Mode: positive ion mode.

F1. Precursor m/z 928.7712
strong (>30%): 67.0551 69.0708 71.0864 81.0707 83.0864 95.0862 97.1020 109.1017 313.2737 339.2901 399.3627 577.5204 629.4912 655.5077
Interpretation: Ion formula probably C50H106NO13+. This spectrum alone may not be enough to confirm it. Estimated probability 0.54. It comes off at 15.4 min.
Annotated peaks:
- 655.5077: C34H71O11+
- 399.3627: C28H47O+
- 339.2901: C21H39O3+
- 313.2737: C19H37O3+
- 109.1017: C8H13+
- 97.1020: C7H13+
- 95.0862: C7H11+
- 83.0864: C6H11+
- 81.0707: C6H9+
- 71.0864: C5H11+
- 69.0708: C5H9+
- 67.0551: C5H7+

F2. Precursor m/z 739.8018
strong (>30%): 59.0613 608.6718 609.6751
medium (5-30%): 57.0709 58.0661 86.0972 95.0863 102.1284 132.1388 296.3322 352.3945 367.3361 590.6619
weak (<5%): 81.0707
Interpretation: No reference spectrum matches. Formula: undetermined. By mass alone: 132.1388 C7H18NO+, 102.1284 C6H16N+, 95.0863 C7H11+, 86.0972 C5H12N+, 59.0613 C2H7N2+, 58.0661 C3H8N+, 57.0709 C4H9+. It comes off at 15.4 min.

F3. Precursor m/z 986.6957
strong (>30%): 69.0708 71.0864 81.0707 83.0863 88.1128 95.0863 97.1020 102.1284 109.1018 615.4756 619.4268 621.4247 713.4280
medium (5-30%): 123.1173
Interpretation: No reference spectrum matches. Formula: undetermined. By mass alone: 109.1018 C8H13+, 102.1284 C6H16N+, 97.1020 C7H13+, 95.0863 C7H11+, 88.1128 C5H14N+, 83.0863 C6H11+, 81.0707 C6H9+, 71.0864 C5H11+, 69.0708 C5H9+. It comes off at 15.4 min.

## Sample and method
Organism: Homo sapiens
Mass spectrometer: Q-Exactive
Preparation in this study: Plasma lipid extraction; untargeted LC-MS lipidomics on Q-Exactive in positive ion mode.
Clinical group: normal control
Method: positive mode LC-MS, Q-Exactive
Material: plasma
Dataset: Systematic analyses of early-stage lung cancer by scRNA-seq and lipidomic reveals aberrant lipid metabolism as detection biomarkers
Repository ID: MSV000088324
